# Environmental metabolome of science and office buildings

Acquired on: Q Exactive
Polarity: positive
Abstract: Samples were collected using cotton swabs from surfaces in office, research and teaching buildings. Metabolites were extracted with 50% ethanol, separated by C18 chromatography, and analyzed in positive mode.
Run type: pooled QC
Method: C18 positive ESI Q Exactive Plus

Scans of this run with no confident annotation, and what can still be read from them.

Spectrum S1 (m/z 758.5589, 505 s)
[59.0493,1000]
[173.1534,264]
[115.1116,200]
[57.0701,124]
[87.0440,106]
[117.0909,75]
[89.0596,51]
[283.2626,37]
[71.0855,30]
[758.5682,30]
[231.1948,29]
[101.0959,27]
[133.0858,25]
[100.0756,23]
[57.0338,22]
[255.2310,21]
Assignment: Small ions: 173.1534 C10H21O2+, 117.0909 C6H13O2+, 115.1116 C7H15O+, 89.0596 C4H9O2+, 87.0440 C4H7O2+, 59.0493 C3H7O+, 57.0701 C4H9+. No formula scored well. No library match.

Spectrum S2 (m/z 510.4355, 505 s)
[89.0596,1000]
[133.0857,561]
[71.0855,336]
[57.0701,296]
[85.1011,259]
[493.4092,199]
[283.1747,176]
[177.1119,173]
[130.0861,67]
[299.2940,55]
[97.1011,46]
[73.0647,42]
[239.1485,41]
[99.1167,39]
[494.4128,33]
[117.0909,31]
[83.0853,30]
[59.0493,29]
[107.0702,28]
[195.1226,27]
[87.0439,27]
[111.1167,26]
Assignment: [M+NH4]+ of C27H56O7; a weak lead is CCCCCCCCCCCCCCCOCCOCCOCCOCCOCCOCCO or something close to it. Likely class: Organooxygen compounds. Confidence 0.64.
Candidates for C27H56O7 [M+NH4]+, with the chance of each: CCCCCCCCCCCCCCCOCCOCCOCCOCCOCCOCCO (64%); other (36%)
Peak formulas, by exact mass: 57.0701 C4H9+; 71.0855 C5H11+; 73.0647 C4H9O+; 85.1011 C6H13+; 97.1011 C7H13+; 239.1485 C10H23O6+; 283.1747 C12H27O7+; 493.4092 C27H57O7+ (NH3 lost)

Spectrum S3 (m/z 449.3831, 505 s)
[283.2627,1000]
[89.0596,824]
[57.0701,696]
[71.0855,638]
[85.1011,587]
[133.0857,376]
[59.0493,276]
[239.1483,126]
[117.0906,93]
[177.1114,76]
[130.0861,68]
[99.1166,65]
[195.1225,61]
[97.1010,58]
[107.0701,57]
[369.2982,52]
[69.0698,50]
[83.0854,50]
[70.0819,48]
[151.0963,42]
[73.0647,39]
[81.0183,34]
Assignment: Composition C25H53O6+; not identified further. Likely class: Organooxygen compounds. Confidence 0.94.
Peak formulas, by exact mass: 57.0701 C4H9+; 59.0493 C3H7O+; 69.0698 C5H9+; 71.0855 C5H11+; 83.0854 C6H11+; 85.1011 C6H13+; 97.1010 C7H13+; 99.1166 C7H15+; 107.0701 C4H11O3+; 117.0906 C6H13O2+; 151.0963 C6H15O4+; 195.1225 C8H19O5+; 239.1483 C10H23O6+

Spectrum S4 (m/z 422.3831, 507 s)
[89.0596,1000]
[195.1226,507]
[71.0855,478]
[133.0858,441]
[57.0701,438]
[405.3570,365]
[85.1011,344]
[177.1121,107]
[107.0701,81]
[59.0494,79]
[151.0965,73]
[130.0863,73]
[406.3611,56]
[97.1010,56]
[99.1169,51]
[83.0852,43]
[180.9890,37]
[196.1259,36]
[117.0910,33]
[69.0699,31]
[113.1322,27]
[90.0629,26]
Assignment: [M+NH4]+ of C23H48O5; a weak lead is 2-[2-[2-(2-pentadecoxyethoxy)ethoxy]ethoxy]ethanol, CCCCCCCCCCCCCCCOCCOCCOCCOCCO or something close to it. Confidence 0.70.
Candidates for C23H48O5 [M+NH4]+, with the chance of each: 2-[2-[2-(2-pentadecoxyethoxy)ethoxy]ethoxy]ethanol, CCCCCCCCCCCCCCCOCCOCCOCCOCCO (70%); other (30%)
Peak formulas, by exact mass: 57.0701 C4H9+; 59.0494 C3H7O+; 71.0855 C5H11+; 83.0852 C6H11+; 85.1011 C6H13+; 97.1010 C7H13+; 99.1169 C7H15+; 107.0701 C4H11O3+; 151.0965 C6H15O4+; 195.1226 C8H19O5+; 405.3570 C23H49O5+ (NH3 lost)

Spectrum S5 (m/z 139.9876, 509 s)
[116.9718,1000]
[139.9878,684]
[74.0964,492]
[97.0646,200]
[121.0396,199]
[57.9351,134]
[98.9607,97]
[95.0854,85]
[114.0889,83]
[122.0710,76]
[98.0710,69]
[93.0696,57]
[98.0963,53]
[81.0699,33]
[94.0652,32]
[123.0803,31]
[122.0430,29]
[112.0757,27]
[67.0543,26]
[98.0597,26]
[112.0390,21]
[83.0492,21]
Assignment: Reads as inorganic or metal-containing ion. This scan alone may not settle the call. Confidence 0.78.

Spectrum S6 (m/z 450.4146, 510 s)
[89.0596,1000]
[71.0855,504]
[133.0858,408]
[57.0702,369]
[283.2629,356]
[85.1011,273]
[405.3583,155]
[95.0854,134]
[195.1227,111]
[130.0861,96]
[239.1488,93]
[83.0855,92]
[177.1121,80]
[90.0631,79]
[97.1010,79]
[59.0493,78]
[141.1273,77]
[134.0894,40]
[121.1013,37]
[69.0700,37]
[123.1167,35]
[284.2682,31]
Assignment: [M+NH4]+ of C25H52O5; a weak lead is 2-[2-[2-(2-heptadecoxyethoxy)ethoxy]ethoxy]ethanol, CCCCCCCCCCCCCCCCCOCCOCCOCCOCCO or something close to it. Confidence 0.62.
Candidates for C25H52O5 [M+NH4]+, with the chance of each: 2-[2-[2-(2-heptadecoxyethoxy)ethoxy]ethoxy]ethanol, CCCCCCCCCCCCCCCCCOCCOCCOCCOCCO (62%); other (38%)
Peak formulas, by exact mass: 57.0702 C4H9+; 59.0493 C3H7O+; 71.0855 C5H11+; 83.0855 C6H11+; 85.1011 C6H13+; 95.0854 C7H11+; 97.1010 C7H13+; 141.1273 C9H17O+; 195.1227 C8H19O5+; 405.3583 C23H49O5+ (C2H7N lost)

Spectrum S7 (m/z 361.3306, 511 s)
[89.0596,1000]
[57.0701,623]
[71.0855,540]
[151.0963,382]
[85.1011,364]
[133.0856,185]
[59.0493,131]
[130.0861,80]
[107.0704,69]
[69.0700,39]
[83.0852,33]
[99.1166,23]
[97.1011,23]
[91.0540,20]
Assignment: [M+H]+ of C21H44O4; a weak lead is 2-[2-(2-pentadecoxyethoxy)ethoxy]ethanol, CCCCCCCCCCCCCCCOCCOCCOCCO or something close to it. Confidence 0.67.
Candidates for C21H44O4 [M+H]+, with the chance of each: 2-[2-(2-pentadecoxyethoxy)ethoxy]ethanol, CCCCCCCCCCCCCCCOCCOCCOCCO (67%); other (33%)
Peak formulas, by exact mass: 57.0701 C4H9+; 59.0493 C3H7O+; 71.0855 C5H11+; 85.1011 C6H13+; 107.0704 C4H11O3+; 151.0963 C6H15O4+

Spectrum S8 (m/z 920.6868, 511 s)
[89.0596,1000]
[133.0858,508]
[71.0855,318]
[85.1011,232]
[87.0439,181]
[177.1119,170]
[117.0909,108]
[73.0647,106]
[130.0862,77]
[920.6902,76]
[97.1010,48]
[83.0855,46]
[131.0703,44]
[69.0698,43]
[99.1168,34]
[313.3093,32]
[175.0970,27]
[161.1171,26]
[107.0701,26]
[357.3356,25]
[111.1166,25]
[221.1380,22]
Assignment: [M+NH4]+ of C46H94O16; a weak lead is CCCCCCCCCCCCCCCCOCCOCCOCCOCCOCCOCCOCCOCCOCCOCCOCCOCCOCCOCCOCCO or something close to it. Likely class: Organooxygen compounds. Confidence 0.51.
Candidates for C46H94O16 [M+NH4]+, with the chance of each: CCCCCCCCCCCCCCCCOCCOCCOCCOCCOCCOCCOCCOCCOCCOCCOCCOCCOCCOCCOCCO (37%); other (63%)
Peak formulas, by exact mass: 69.0698 C5H9+; 71.0855 C5H11+; 73.0647 C4H9O+; 83.0855 C6H11+; 85.1011 C6H13+; 87.0439 C4H7O2+; 89.0596 C4H9O2+; 97.1010 C7H13+; 117.0909 C6H13O2+; 131.0703 C6H11O3+; 133.0858 C6H13O3+; 177.1119 C8H17O4+; 920.6902 C46H98NO16+ precursor

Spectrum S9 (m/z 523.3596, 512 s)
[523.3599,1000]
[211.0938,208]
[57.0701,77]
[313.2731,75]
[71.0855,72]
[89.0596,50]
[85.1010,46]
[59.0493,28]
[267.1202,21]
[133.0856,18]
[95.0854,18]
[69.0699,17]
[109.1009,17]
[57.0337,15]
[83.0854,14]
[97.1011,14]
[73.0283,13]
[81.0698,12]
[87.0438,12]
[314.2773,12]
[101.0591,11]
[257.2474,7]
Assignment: Best ion formula, uncertain: C28H52NaO7+.
Peak formulas, by exact mass: 57.0337 C3H5O+; 57.0701 C4H9+; 59.0493 C3H7O+; 69.0699 C5H9+; 71.0855 C5H11+; 73.0283 C3H5O2+; 81.0698 C6H9+; 83.0854 C6H11+; 85.1010 C6H13+; 87.0438 C4H7O2+; 95.0854 C7H11+; 97.1011 C7H13+; 101.0591 C5H9O2+; 109.1009 C8H13+; 211.0938 C9H16NaO4+; 267.1202 C12H20NaO5+; 313.2731 C19H37O3+; 523.3599 C28H52NaO7+ precursor

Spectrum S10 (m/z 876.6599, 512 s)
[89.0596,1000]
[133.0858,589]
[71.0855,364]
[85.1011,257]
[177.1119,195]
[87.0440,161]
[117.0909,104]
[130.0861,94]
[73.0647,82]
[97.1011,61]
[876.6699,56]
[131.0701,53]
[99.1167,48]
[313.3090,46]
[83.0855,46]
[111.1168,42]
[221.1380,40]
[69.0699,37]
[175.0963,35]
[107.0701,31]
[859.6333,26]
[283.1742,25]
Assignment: [M+NH4]+ of C44H90O15; a weak lead is CCCCCCCCCCCCCCCCOCCOCCOCCOCCOCCOCCOCCOCCOCCOCCOCCOCCOCCOCCO or something close to it. Confidence 0.52.
Candidates for C44H90O15 [M+NH4]+, with the chance of each: CCCCCCCCCCCCCCCCOCCOCCOCCOCCOCCOCCOCCOCCOCCOCCOCCOCCOCCOCCO (43%); other (57%)
Peak formulas, by exact mass: 71.0855 C5H11+; 73.0647 C4H9O+; 83.0855 C6H11+; 85.1011 C6H13+; 87.0440 C4H7O2+; 89.0596 C4H9O2+; 97.1011 C7H13+; 99.1167 C7H15+; 111.1168 C8H15+; 117.0909 C6H13O2+; 131.0701 C6H11O3+; 133.0858 C6H13O3+; 177.1119 C8H17O4+; 221.1380 C10H21O5+; 313.3090 C20H41O2+; 876.6699 C44H94NO15+ precursor

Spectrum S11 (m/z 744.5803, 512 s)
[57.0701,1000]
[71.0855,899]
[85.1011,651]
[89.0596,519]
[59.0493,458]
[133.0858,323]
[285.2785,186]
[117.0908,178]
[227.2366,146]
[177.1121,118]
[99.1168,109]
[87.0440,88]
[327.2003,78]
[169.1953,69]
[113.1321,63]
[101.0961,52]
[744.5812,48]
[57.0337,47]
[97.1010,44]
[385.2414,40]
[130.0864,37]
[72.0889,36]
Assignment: Likely formula C38H78O12 ([M+NH4]+, ion C38H82NO12+). Likely class: Organooxygen compounds. Confidence 0.89.
Candidates for C38H78O12 [M+NH4]+, with the chance of each: CCCCCCCCCCCCOCC(C)OCC(C)OCC(C)OCC(C)OCCOCCOCCOCCOCCOCCOCCO (in silico) (15%); other (85%)
Peak formulas, by exact mass: 57.0337 C3H5O+; 57.0701 C4H9+; 59.0493 C3H7O+; 71.0855 C5H11+; 85.1011 C6H13+; 87.0440 C4H7O2+; 89.0596 C4H9O2+; 97.1010 C7H13+; 99.1168 C7H15+; 101.0961 C6H13O+; 113.1321 C8H17+; 117.0908 C6H13O2+; 133.0858 C6H13O3+; 169.1953 C12H25+; 177.1121 C8H17O4+; 227.2366 C15H31O+; 285.2785 C18H37O2+; 327.2003 C14H31O8+; 385.2414 C17H37O9+; 744.5812 C38H82NO12+ precursor

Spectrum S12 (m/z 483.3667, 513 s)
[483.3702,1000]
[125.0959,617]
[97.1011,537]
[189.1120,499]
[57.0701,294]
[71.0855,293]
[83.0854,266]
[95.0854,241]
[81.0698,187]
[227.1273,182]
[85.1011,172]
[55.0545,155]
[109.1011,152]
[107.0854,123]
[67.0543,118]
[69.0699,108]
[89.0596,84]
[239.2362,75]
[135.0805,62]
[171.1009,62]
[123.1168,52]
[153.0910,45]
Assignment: Best ion formula, uncertain: C28H51O6+. Possibly formed in the source. Confidence 0.69.
Peak formulas, by exact mass: 55.0545 C4H7+; 57.0701 C4H9+; 67.0543 C5H7+; 69.0699 C5H9+; 71.0855 C5H11+; 81.0698 C6H9+; 83.0854 C6H11+; 85.1011 C6H13+; 95.0854 C7H11+; 97.1011 C7H13+; 107.0854 C8H11+; 109.1011 C8H13+; 123.1168 C9H15+; 125.0959 C8H13O+; 135.0805 C9H11O+; 153.0910 C9H13O2+; 171.1009 C9H15O3+; 189.1120 C9H17O4+; 227.1273 C12H19O4+; 239.2362 C16H31O+; 483.3702 C28H51O6+ precursor

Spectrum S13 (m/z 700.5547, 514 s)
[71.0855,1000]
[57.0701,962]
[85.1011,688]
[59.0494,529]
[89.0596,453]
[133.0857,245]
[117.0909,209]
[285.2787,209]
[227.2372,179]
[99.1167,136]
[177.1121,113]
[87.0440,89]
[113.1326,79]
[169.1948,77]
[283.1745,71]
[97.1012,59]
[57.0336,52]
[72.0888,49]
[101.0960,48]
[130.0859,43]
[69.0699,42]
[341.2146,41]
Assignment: Likely formula C36H74O11 ([M+NH4]+, ion C36H78NO11+). Confidence 0.98.
Candidates for C36H74O11 [M+NH4]+, with the chance of each: CCCCCCCCCCCCOCC(C)OCC(C)OCC(C)OCC(C)OCCOCCOCCOCCOCCOCCO (30%); other (70%)
Peak formulas, by exact mass: 57.0336 C3H5O+; 57.0701 C4H9+; 59.0494 C3H7O+; 69.0699 C5H9+; 71.0855 C5H11+; 85.1011 C6H13+; 87.0440 C4H7O2+; 89.0596 C4H9O2+; 97.1012 C7H13+; 99.1167 C7H15+; 101.0960 C6H13O+; 113.1326 C8H17+; 117.0909 C6H13O2+; 133.0857 C6H13O3+; 169.1948 C12H25+; 177.1121 C8H17O4+; 227.2372 C15H31O+; 283.1745 C12H27O7+; 285.2787 C18H37O2+

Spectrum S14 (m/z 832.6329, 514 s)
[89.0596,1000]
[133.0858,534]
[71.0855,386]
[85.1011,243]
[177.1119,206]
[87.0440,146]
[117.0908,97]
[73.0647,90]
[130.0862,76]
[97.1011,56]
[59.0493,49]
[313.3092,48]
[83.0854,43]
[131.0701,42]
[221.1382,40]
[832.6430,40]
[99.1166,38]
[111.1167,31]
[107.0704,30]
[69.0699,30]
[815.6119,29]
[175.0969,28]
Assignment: [M+NH4]+ of C42H86O14; a weak lead is CCCCCCCCCCCCCCCCOCCOCCOCCOCCOCCOCCOCCOCCOCCOCCOCCOCCOCCO or something close to it. Likely class: Organooxygen compounds. Confidence 0.56.
Candidates for C42H86O14 [M+NH4]+, with the chance of each: CCCCCCCCCCCCCCCCOCCOCCOCCOCCOCCOCCOCCOCCOCCOCCOCCOCCOCCO (56%); other (44%)
Peak formulas, by exact mass: 59.0493 C3H7O+; 71.0855 C5H11+; 73.0647 C4H9O+; 83.0854 C6H11+; 85.1011 C6H13+; 87.0440 C4H7O2+; 89.0596 C4H9O2+; 97.1011 C7H13+; 117.0908 C6H13O2+; 131.0701 C6H11O3+; 133.0858 C6H13O3+; 177.1119 C8H17O4+; 313.3092 C20H41O2+; 832.6430 C42H90NO14+ precursor

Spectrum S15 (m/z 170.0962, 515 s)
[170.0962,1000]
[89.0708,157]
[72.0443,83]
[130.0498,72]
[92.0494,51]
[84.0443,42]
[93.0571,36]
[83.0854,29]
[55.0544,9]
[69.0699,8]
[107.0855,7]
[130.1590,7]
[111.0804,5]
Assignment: Composition C12H12N+; not identified further.

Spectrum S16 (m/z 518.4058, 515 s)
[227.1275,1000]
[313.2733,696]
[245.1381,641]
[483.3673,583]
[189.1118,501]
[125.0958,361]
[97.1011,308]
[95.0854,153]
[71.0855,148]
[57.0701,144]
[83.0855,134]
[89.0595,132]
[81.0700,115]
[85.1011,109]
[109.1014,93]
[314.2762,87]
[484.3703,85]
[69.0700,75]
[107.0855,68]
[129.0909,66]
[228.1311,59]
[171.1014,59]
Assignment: Best ion formula, uncertain: C28H56NO7+.
Peak formulas, by exact mass: 57.0701 C4H9+; 69.0700 C5H9+; 71.0855 C5H11+; 81.0700 C6H9+; 83.0855 C6H11+; 85.1011 C6H13+; 95.0854 C7H11+; 97.1011 C7H13+; 107.0855 C8H11+; 109.1014 C8H13+; 125.0958 C8H13O+; 129.0909 C7H13O2+; 171.1014 C9H15O3+; 189.1118 C9H17O4+; 227.1275 C12H19O4+; 245.1381 C12H21O5+; 313.2733 C19H37O3+; 483.3673 C28H51O6+ (H2O + NH3 lost)

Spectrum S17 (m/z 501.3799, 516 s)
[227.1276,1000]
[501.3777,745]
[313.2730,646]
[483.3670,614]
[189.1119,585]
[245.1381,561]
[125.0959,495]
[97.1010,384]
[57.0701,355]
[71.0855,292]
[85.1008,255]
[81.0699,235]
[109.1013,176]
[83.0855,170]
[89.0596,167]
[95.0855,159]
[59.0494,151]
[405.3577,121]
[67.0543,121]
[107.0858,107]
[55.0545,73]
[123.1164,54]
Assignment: Best ion formula, uncertain: C28H53O7+.
Peak formulas, by exact mass: 55.0545 C4H7+; 57.0701 C4H9+; 59.0494 C3H7O+; 67.0543 C5H7+; 71.0855 C5H11+; 81.0699 C6H9+; 83.0855 C6H11+; 85.1008 C6H13+; 95.0855 C7H11+; 97.1010 C7H13+; 107.0858 C8H11+; 109.1013 C8H13+; 123.1164 C9H15+; 125.0959 C8H13O+; 189.1119 C9H17O4+; 227.1276 C12H19O4+; 245.1381 C12H21O5+; 313.2730 C19H37O3+ (C9H16O4 lost); 405.3577 C23H49O5+ (C5H4O2 lost); 483.3670 C28H51O6+ (H2O lost); 501.3777 C28H53O7+ precursor

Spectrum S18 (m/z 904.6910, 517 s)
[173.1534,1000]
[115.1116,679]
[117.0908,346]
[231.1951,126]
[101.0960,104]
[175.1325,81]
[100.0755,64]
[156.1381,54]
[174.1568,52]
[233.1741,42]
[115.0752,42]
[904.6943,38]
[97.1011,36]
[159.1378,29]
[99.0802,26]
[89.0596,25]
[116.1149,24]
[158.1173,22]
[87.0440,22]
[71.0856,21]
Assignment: Best ion formula, uncertain: C46H98NO15+. Likely class: Organooxygen compounds. Confidence 0.66.
Candidates for C46H94O15 [M+NH4]+, with the chance of each: CCCCOCC(C)OCC(C)OCC(C)OCC(C)OCC(C)OCC(C)OCC(C)OCC(C)OCC(C)OCC(C)OCC(C)OCC(C)OCC(C)OCC(C)O (43%); CCCCOC(C)COC(C)COC(C)COC(C)COC(C)COC(C)COC(C)COC(C)COC(C)COC(C)COC(C)COC(C)COC(C)COC(C)CO (9%); other (48%)
Peak formulas, by exact mass: 101.0960 C6H13O+; 115.0752 C6H11O2+; 115.1116 C7H15O+; 117.0908 C6H13O2+; 156.1381 C9H18NO+; 173.1534 C10H21O2+; 175.1325 C9H19O3+; 231.1951 C13H27O3+; 233.1741 C12H25O4+; 904.6943 C46H98NO15+ precursor

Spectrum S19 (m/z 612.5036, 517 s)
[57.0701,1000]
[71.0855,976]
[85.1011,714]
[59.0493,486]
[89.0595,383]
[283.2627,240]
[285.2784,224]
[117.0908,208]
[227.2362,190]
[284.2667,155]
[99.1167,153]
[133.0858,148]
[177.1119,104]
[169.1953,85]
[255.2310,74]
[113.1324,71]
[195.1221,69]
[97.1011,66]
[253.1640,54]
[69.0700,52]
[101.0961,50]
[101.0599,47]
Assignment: [M+NH4]+ of C32H66O9; a weak lead is CCCCCCCCCCCCOCC(C)OCC(C)OCC(C)OCC(C)OCCOCCOCCOCCO or something close to it. Confidence 0.58.
Candidates for C32H66O9 [M+NH4]+, with the chance of each: CCCCCCCCCCCCOCC(C)OCC(C)OCC(C)OCC(C)OCCOCCOCCOCCO (58%); other (42%)
Peak formulas, by exact mass: 57.0701 C4H9+; 59.0493 C3H7O+; 69.0700 C5H9+; 71.0855 C5H11+; 85.1011 C6H13+; 97.1011 C7H13+; 99.1167 C7H15+; 101.0599 C5H9O2+; 101.0961 C6H13O+; 113.1324 C8H17+; 117.0908 C6H13O2+; 169.1953 C12H25+; 195.1221 C8H19O5+; 227.2362 C15H31O+; 253.1640 C11H25O6+; 255.2310 C16H31O2+; 283.2627 C18H35O2+; 285.2784 C18H37O2+

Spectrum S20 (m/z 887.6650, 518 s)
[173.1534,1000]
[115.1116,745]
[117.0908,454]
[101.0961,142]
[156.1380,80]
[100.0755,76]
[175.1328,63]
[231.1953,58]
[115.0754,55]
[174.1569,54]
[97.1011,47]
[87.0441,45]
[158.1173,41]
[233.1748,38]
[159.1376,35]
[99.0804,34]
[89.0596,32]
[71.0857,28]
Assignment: Best ion formula, uncertain: C46H95O15+. This ion alone may not settle the call. Confidence 0.65.
Peak formulas, by exact mass: 87.0441 C4H7O2+; 97.1011 C7H13+; 101.0961 C6H13O+; 115.0754 C6H11O2+; 115.1116 C7H15O+; 117.0908 C6H13O2+; 173.1534 C10H21O2+; 175.1328 C9H19O3+; 231.1953 C13H27O3+

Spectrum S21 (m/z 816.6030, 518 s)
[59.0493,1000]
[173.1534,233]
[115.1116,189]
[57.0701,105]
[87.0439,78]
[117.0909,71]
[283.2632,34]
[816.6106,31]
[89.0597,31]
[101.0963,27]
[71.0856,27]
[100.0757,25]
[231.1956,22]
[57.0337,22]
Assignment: Best ion formula, uncertain: C41H86NO14+. The call may need more than this one scan. Confidence 0.52.
Peak formulas, by exact mass: 57.0701 C4H9+; 59.0493 C3H7O+; 87.0439 C4H7O2+; 115.1116 C7H15O+; 117.0909 C6H13O2+; 173.1534 C10H21O2+; 816.6106 C41H86NO14+ precursor

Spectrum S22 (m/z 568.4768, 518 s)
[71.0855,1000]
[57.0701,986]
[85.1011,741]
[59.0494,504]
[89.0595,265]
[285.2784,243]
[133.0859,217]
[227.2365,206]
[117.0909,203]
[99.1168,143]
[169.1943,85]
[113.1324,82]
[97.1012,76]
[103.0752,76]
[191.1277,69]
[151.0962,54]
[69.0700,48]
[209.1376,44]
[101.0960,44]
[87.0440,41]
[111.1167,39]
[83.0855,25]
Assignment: [M+NH4]+ of C30H62O8; a weak lead is CCCCCCCCCCCCOCC(C)OCC(C)OCC(C)OCC(C)OCCOCCOCCO or something close to it. Likely class: Organooxygen compounds. Confidence 0.52.
Candidates for C30H62O8 [M+NH4]+, with the chance of each: CCCCCCCCCCCCOCC(C)OCC(C)OCC(C)OCC(C)OCCOCCOCCO (22%); CCCCCCCCCCCCCOCC(C)OCC(C)OCC(C)OCCOCCOCCOCCO (14%); other (64%)
Peak formulas, by exact mass: 57.0701 C4H9+; 59.0494 C3H7O+; 69.0700 C5H9+; 71.0855 C5H11+; 85.1011 C6H13+; 87.0440 C4H7O2+; 97.1012 C7H13+; 99.1168 C7H15+; 101.0960 C6H13O+; 103.0752 C5H11O2+; 113.1324 C8H17+; 117.0909 C6H13O2+; 151.0962 C6H15O4+; 169.1943 C12H25+; 191.1277 C9H19O4+; 209.1376 C9H21O5+; 227.2365 C15H31O+; 285.2784 C18H37O2+
